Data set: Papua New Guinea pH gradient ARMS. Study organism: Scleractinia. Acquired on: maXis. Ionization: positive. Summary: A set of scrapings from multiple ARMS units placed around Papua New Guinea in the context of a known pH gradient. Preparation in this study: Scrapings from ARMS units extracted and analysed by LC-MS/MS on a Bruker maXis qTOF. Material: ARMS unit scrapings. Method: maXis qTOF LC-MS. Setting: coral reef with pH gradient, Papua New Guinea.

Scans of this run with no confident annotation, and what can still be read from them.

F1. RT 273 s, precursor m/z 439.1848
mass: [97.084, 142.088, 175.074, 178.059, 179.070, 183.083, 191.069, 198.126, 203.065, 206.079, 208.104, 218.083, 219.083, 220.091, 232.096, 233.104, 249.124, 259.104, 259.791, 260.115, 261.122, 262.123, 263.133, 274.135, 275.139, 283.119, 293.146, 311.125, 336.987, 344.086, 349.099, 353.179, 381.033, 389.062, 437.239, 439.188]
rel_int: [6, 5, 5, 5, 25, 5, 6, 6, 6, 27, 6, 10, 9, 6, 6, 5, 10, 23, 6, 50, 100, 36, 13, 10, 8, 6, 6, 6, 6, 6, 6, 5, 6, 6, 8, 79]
annotation: [null, null, "C11H11O2+", null, "C10H11O3+", null, "C11H11O3+", "C14H16N+", "C7H11N2O5+", "C11H12NO3+", null, null, null, null, "C13H14NO3+", null, null, null, null, null, "C14H17N2O3+", null, null, null, null, null, "C15H21N2O4+", null, null, null, null, null, null, null, null, "C24H27N2O6+ precursor"]
Tentative composition C24H27N2O6+. (p = 0.61)

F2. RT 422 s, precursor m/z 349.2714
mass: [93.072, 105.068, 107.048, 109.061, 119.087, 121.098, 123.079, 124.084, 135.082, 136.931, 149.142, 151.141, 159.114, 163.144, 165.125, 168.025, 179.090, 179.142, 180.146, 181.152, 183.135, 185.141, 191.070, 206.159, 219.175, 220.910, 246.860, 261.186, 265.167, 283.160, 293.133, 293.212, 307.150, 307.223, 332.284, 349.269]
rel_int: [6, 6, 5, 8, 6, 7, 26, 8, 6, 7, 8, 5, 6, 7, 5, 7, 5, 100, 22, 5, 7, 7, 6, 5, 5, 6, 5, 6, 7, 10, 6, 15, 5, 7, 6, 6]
annotation: [null, "C8H9+", "C7H7O+", null, "C9H11+", null, "C8H11O+", null, "C9H11O+", null, null, null, null, null, "C11H17O+", null, null, "C12H19O+", null, null, null, null, null, null, "C15H23O+", null, null, "C17H25O2+ (C5H12O lost)", null, null, null, "C18H29O3+ (C4H8 lost)", null, "C19H31O3+ (C3H6 lost)", null, "C22H37O3+ precursor"]
Tentative composition C22H37O3+. This scan alone may not settle the call. (p = 0.76)

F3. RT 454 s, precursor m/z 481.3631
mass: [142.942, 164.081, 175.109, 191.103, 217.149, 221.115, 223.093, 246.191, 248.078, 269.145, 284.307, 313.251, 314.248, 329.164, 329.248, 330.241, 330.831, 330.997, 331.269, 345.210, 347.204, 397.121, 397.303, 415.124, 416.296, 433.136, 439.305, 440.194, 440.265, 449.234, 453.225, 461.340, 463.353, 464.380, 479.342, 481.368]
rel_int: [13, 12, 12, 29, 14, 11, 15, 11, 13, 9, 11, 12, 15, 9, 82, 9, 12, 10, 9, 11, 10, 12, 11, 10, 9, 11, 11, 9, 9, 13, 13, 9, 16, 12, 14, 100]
Tentative composition C30H50NaO3+. This scan alone may not settle the call.

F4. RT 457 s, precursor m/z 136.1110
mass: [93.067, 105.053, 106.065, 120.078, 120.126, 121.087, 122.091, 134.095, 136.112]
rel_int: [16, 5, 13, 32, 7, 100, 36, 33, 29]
Composition C9H14N+; not identified further.
